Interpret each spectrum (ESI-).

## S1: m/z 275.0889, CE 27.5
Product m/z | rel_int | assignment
59.0139 | 539 | C2H3O2-
61.9884 | 395 | 
71.0139 | 388 | C3H3O2-
72.9932 | 216 | C2HO3-
73.0407 | 203 | C2H5N2O-
74.0248 | 212 | C2H4NO2-
78.9591 | 592 | 
84.0456 | 153 | C4H6NO-
85.0297 | 185 | C4H5O2-
89.0244 | 449 | C3H5O3-
98.0248 | 357 | C4H4NO2-
101.0245 | 217 | C4H5O3-
102.0563 | 735 | C4H8NO2-
110.9855 | 219 | 
113.0247 | 255 | C5H5O3-
115.0515 | 344 | C4H7N2O2-
115.0879 | 420 | C5H11N2O-
116.0354 | 381 | C4H6NO3-
125.0011 | 441 | 
128.0356 | 999 | C5H6NO3-
146.0461 | 729 | C5H8NO4-
149.0459 | 314 | C5H9O5-
167.0462 | 322 | C7H7N2O3-
193.0354 | 326 | C6H9O7- loss of C4H6N2
197.0571 | 470 | C8H9N2O4- loss of C2H6O3
201.0883 | 245 | C8H13N2O4- loss of C2H2O3
245.0772 | 163 | 
275.0889 | 720 | precursor
Interpretation: Ion formula probably C10H15N2O7-. Class: Carboxylic acids and derivatives. Confidence 0.87.

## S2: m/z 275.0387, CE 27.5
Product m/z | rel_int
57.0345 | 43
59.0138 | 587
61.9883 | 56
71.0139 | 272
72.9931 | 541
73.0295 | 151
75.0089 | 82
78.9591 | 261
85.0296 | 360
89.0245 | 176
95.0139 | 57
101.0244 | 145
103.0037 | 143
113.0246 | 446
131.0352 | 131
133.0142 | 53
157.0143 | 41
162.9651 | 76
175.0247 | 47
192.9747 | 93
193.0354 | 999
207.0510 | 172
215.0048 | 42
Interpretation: Low-mass fragments fit 131.0352 C5H7O4-, 113.0246 C5H5O3-, 103.0037 C3H3O4-, 101.0244 C4H5O3-, 95.0139 C5H3O2-, 89.0245 C3H5O3-, 85.0296 C4H5O2-, 75.0089 C2H3O3-, 73.0295 C3H5O2-, 72.9931 C2HO3-, 71.0139 C3H3O2-, 59.0138 C2H3O2-.

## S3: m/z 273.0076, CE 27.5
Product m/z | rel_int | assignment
65.0033 | 52 | C4HO-
79.9574 | 93 | 
96.9602 | 207 | HO4S-
111.0090 | 102 | C5H3O3-
134.0375 | 584 | C8H6O2-•
137.0245 | 50 | C7H5O3-
149.0609 | 169 | C9H9O2-
178.0272 | 363 | C9H6O4-•
193.0507 | 999 | C10H9O4- loss of SO3
273.0067 | 119 | precursor
Interpretation: Tentatively ferulic acid 4-sulfate, COc1cc(C=CC(=O)O)ccc1OS(=O)(=O)O (C10H10O7S, [M-H]-). Class: Cinnamic acids and derivatives. Confidence 0.54.
Candidates for C10H10O7S [M-H]-, with the chance of each: ferulic acid 4-sulfate, COc1cc(C=CC(=O)O)ccc1OS(=O)(=O)O 54%; Isoferulic acid 3-sulfate, COc1ccc(C=CC(=O)O)cc1OS(=O)(=O)O 9%; something else 37%

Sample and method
Source given for the study: Scutellaria barbata
MS platform: Q Exactive
Title: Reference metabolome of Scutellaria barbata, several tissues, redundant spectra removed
